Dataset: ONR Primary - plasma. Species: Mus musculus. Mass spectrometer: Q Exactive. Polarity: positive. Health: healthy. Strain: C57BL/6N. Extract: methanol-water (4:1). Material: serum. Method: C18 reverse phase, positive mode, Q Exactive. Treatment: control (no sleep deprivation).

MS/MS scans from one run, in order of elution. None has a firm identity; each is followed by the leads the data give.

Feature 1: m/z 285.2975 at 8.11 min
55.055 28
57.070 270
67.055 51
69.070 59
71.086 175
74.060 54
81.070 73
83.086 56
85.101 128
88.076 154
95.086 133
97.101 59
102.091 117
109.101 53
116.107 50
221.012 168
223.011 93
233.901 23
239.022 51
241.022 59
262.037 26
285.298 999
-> Small ions: 85.101 C6H13+, 83.086 C6H11+, 81.070 C6H9+, 74.060 C3H8NO+, 71.086 C5H11+, 69.070 C5H9+, 67.055 C5H7+, 57.070 C4H9+, 55.055 C4H7+. No formula scored well. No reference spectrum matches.

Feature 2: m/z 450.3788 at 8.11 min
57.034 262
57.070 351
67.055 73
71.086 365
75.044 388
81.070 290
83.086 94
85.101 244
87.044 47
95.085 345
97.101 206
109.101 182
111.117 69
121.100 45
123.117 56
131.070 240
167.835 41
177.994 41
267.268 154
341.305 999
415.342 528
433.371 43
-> [M+NH4]+ of C24H48O6; a weak lead is 3-(2,3-Dihydroxypropoxy)-2-hydroxypropyl stearate, CCCCCCCCCCCCCCCCCC(=O)OCC(O)COCC(O)CO or something close to it. Likely class: Glycerolipids.
Peak formulas, by exact mass: m/z 415.342 C24H47O5+ loss of H2O + NH3; m/z 341.305 C21H41O3+; m/z 131.070 C6H11O3+; m/z 123.117 C9H15+; m/z 121.100 C9H13+; m/z 111.117 C8H15+; m/z 109.101 C8H13+; m/z 97.101 C7H13+; m/z 95.085 C7H11+; m/z 87.044 C4H7O2+; m/z 85.101 C6H13+; m/z 83.086 C6H11+; m/z 81.070 C6H9+; m/z 75.044 C3H7O2+; m/z 71.086 C5H11+; m/z 67.055 C5H7+; m/z 57.070 C4H9+; m/z 57.034 C3H5O+
Structure candidates for C24H48O6 [M+NH4]+, most likely first: 3-(2,3-Dihydroxypropoxy)-2-hydroxypropyl stearate, CCCCCCCCCCCCCCCCCC(=O)OCC(O)COCC(O)CO: 54%; CCCCCCCCCCCCCCCCCC(=O)OC(CO)COCC(O)CO: 9%; CC(C)CCCCCCCCCCCCCCC(=O)OCC(O)COCC(O)CO: 5%; [2-(2,3-dihydroxypropoxy)-3-hydroxypropyl] octadecanoate, CCCCCCCCCCCCCCCCCC(=O)OCC(CO)OCC(O)CO: 3%; none of these: 29%

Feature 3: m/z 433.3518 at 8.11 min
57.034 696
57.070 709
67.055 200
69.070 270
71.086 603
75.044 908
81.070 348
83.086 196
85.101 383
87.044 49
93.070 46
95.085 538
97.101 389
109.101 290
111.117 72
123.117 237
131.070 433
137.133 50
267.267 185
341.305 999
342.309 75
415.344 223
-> [M+H]+ of C24H48O6; a weak lead is 3-(2,3-Dihydroxypropoxy)-2-hydroxypropyl stearate, CCCCCCCCCCCCCCCCCC(=O)OCC(O)COCC(O)CO or something close to it. Likely class: Glycerolipids.
Peak formulas, by exact mass: m/z 341.305 C21H41O3+ loss of C3H8O3; m/z 267.267 C18H35O+; m/z 137.133 C10H17+; m/z 131.070 C6H11O3+; m/z 123.117 C9H15+; m/z 111.117 C8H15+; m/z 109.101 C8H13+; m/z 97.101 C7H13+; m/z 95.085 C7H11+; m/z 93.070 C7H9+; m/z 87.044 C4H7O2+; m/z 85.101 C6H13+; m/z 83.086 C6H11+; m/z 81.070 C6H9+; m/z 75.044 C3H7O2+; m/z 71.086 C5H11+; m/z 69.070 C5H9+; m/z 67.055 C5H7+; m/z 57.070 C4H9+; m/z 57.034 C3H5O+
Structure candidates for C24H48O6 [M+H]+, most likely first: 3-(2,3-Dihydroxypropoxy)-2-hydroxypropyl stearate, CCCCCCCCCCCCCCCCCC(=O)OCC(O)COCC(O)CO: 59%; [2-(2,3-dihydroxypropoxy)-3-hydroxypropyl] octadecanoate, CCCCCCCCCCCCCCCCCC(=O)OCC(CO)OCC(O)CO: 7%; CCCCCCCCCCCCCCCCCC(=O)OC(CO)COCC(O)CO: 6%; CC(C)CCCCCCCCCCCCCCC(=O)OCC(O)COCC(O)CO: 3%; none of these: 25%

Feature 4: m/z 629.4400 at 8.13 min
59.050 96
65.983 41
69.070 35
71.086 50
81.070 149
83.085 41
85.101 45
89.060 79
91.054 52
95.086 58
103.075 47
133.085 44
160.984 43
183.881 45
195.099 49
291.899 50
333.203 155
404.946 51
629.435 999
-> Small ions: 103.075 C5H11O2+, 95.086 C7H11+, 91.054 C7H7+, 89.060 C4H9O2+, 85.101 C6H13+, 83.085 C6H11+, 81.070 C6H9+, 71.086 C5H11+, 69.070 C5H9+, 59.050 C3H7O+. Often a marker: 91.054 (benzyl or tropylium), 89.060 (polyethylene glycol unit); isomers are possible. No formula scored well. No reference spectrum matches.

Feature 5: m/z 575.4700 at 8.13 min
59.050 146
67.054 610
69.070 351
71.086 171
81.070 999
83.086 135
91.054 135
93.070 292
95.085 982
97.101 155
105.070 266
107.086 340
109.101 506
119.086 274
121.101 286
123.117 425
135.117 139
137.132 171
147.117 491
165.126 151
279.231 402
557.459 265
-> Best ion formula, uncertain: C36H63O5+.
Peak formulas, by exact mass: m/z 279.231 C18H31O2+; m/z 147.117 C11H15+; m/z 137.132 C10H17+; m/z 135.117 C10H15+; m/z 123.117 C9H15+; m/z 121.101 C9H13+; m/z 119.086 C9H11+; m/z 109.101 C8H13+; m/z 107.086 C8H11+; m/z 105.070 C8H9+; m/z 97.101 C7H13+; m/z 95.085 C7H11+; m/z 93.070 C7H9+; m/z 91.054 C7H7+; m/z 83.086 C6H11+; m/z 81.070 C6H9+; m/z 71.086 C5H11+; m/z 69.070 C5H9+; m/z 67.054 C5H7+; m/z 59.050 C3H7O+

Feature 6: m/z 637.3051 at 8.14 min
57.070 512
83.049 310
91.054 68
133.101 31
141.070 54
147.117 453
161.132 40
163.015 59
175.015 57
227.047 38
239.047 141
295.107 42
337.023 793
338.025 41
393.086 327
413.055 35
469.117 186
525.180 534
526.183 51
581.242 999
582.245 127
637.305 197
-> Best ion formula, uncertain: C33H51O8P2+.
Peak formulas, by exact mass: m/z 637.305 precursor; m/z 581.242 C29H43O8P2+ loss of C4H8; m/z 525.180 C25H35O8P2+; m/z 469.117 C21H27O8P2+; m/z 393.086 C15H23O8P2+; m/z 337.023 C11H15O8P2+; m/z 295.107 C8H25O7P2+; m/z 239.047 C11H12O4P+; m/z 175.015 C6H8O4P+; m/z 163.015 C5H8O4P+; m/z 147.117 C11H15+; m/z 141.070 C11H9+; m/z 91.054 C7H7+; m/z 83.049 C5H7O+; m/z 57.070 C4H9+
Structure candidates for C33H50O8P2 [M+H]+, most likely first: CC(C)(C)c1ccc(OP2(=O)OCC3(CO2)COP(=O)(Oc2ccc(C(C)(C)C)cc2C(C)(C)C)OC3)c(C(C)(C)C)c1: 49%; none of these: 51%

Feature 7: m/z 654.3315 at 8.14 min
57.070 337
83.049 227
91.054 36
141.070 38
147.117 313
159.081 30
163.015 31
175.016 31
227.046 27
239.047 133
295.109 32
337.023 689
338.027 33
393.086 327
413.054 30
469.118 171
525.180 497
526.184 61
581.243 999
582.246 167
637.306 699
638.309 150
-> Tentatively CC(C)(C)c1ccc(OP2(=O)OCC3(CO2)COP(=O)(Oc2ccc(C(C)(C)C)cc2C(C)(C)C)OC3)c(C(C)(C)C)c1 (C33H50O8P2, [M+NH4]+). Likely class: Organic phosphoric acids and derivatives.
Peak formulas, by exact mass: m/z 637.306 C33H51O8P2+ loss of NH3; m/z 581.243 C29H43O8P2+ loss of C4H11N; m/z 525.180 C25H35O8P2+; m/z 469.118 C21H27O8P2+; m/z 393.086 C15H23O8P2+; m/z 337.023 C11H15O8P2+; m/z 239.047 C11H12O4P+; m/z 147.117 C11H15+; m/z 83.049 C5H7O+; m/z 57.070 C4H9+
Structure candidates for C33H50O8P2 [M+NH4]+, most likely first: CC(C)(C)c1ccc(OP2(=O)OCC3(CO2)COP(=O)(Oc2ccc(C(C)(C)C)cc2C(C)(C)C)OC3)c(C(C)(C)C)c1: 64%; none of these: 36%

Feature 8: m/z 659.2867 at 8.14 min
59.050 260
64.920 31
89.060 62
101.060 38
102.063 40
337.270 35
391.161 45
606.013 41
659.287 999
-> Tentatively CC(C)(C)c1ccc(OP2(=O)OCC3(CO2)COP(=O)(Oc2ccc(C(C)(C)C)cc2C(C)(C)C)OC3)c(C(C)(C)C)c1 (C33H50O8P2, [M+Na]+). This ion alone may not settle the call.
Peak formulas, by exact mass: m/z 659.287 precursor; m/z 337.270 C19H38NaO3+; m/z 101.060 C5H9O2+; m/z 59.050 C3H7O+

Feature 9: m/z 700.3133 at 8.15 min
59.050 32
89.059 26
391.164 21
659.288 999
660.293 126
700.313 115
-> No formula scored well. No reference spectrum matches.

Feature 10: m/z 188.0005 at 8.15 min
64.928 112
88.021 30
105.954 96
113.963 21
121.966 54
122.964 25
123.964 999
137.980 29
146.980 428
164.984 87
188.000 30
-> Likely inorganic or metal-containing ion.

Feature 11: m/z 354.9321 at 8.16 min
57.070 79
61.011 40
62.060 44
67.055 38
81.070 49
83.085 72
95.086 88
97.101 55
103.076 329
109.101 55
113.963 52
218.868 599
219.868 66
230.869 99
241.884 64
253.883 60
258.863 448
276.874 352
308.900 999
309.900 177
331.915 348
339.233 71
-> Likely inorganic or metal-containing ion.

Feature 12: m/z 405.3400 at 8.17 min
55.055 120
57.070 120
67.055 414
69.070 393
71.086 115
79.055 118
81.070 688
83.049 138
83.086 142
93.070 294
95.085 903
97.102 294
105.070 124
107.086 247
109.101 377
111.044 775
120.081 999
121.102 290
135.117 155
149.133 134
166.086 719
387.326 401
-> Small ions: 149.133 C11H17+, 135.117 C10H15+, 121.102 C9H13+, 120.081 C8H10N+, 111.044 C6H7O2+, 109.101 C8H13+, 107.086 C8H11+, 105.070 C8H9+, 97.102 C7H13+, 95.085 C7H11+, 93.070 C7H9+, 83.086 C6H11+, 83.049 C5H7O+, 81.070 C6H9+, 79.055 C6H7+, 71.086 C5H11+, 69.070 C5H9+, 67.055 C5H7+, 57.070 C4H9+, 55.055 C4H7+. Often a marker: 120.081 (phenylalanine immonium); isomers are possible. No formula scored well. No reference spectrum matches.

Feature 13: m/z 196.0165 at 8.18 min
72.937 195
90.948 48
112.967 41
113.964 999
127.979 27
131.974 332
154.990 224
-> Likely inorganic or metal-containing ion.

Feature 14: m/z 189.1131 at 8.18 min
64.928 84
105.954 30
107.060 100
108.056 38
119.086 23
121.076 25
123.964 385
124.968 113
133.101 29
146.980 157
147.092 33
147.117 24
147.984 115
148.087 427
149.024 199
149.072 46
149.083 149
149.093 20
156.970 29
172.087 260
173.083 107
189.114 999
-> The ion is C10H13N4+. Possibly formed in the source.

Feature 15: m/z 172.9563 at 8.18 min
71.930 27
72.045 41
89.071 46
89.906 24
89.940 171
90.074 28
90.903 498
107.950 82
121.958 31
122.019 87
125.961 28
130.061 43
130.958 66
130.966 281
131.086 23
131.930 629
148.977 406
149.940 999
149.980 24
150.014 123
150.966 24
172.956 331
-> Likely inorganic or metal-containing ion.

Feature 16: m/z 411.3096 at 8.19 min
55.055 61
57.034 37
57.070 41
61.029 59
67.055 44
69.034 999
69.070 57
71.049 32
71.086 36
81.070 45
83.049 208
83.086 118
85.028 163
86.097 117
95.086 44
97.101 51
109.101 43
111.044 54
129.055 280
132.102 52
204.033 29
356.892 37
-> Small ions: 132.102 C6H14NO2+, 129.055 C6H9O3+, 111.044 C6H7O2+, 97.101 C7H13+, 86.097 C5H12N+, 85.028 C4H5O2+, 83.086 C6H11+, 83.049 C5H7O+, 69.070 C5H9+, 69.034 C4H5O+, 61.029 C2H5O2+, 55.055 C4H7+. No formula scored well. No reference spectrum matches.

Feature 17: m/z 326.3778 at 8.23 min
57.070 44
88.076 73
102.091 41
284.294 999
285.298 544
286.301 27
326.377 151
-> Best ion formula, uncertain: C22H48N+. The call may need more than this one scan. Some main peaks are unassigned, so the spectrum may be mixed.

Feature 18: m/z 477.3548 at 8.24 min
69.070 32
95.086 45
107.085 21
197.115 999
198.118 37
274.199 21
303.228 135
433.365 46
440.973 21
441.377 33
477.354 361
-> Best ion formula, uncertain: C27H50NaO5+.
Peak formulas, by exact mass: m/z 477.354 precursor; m/z 433.365 C26H50NaO3+ loss of CO2; m/z 197.115 C9H18NaO3+; m/z 95.086 C7H11+

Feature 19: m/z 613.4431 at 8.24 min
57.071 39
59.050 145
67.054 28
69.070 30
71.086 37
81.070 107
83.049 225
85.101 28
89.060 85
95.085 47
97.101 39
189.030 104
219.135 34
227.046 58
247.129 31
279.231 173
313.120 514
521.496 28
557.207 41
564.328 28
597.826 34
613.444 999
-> Likely formula C36H62O6 ([M+Na]+, ion C36H62NaO6+). A better scan would help confirm this.
Peak formulas, by exact mass: m/z 613.444 precursor; m/z 279.231 C16H32NaO2+; m/z 219.135 C12H20NaO2+; m/z 97.101 C7H13+; m/z 95.085 C7H11+; m/z 85.101 C6H13+; m/z 83.049 C5H7O+; m/z 81.070 C6H9+; m/z 71.086 C5H11+; m/z 69.070 C5H9+; m/z 67.054 C5H7+; m/z 59.050 C3H7O+; m/z 57.071 C4H9+

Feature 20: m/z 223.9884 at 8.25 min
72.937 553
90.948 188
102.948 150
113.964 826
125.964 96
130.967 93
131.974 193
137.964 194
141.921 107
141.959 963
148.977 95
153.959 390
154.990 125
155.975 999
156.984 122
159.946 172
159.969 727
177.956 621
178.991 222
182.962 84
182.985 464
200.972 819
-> Likely inorganic or metal-containing ion.

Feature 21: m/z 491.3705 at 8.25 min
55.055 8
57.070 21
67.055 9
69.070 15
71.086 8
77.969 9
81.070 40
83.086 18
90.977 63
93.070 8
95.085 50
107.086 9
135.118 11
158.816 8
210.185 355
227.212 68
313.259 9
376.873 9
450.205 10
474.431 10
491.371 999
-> Best ion formula, uncertain: C30H51O5+. Possibly formed in the source.

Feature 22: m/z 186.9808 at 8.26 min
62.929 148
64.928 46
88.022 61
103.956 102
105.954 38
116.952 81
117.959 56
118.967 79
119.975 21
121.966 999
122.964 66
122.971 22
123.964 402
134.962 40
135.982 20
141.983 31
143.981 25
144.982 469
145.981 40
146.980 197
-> Likely inorganic or metal-containing ion.
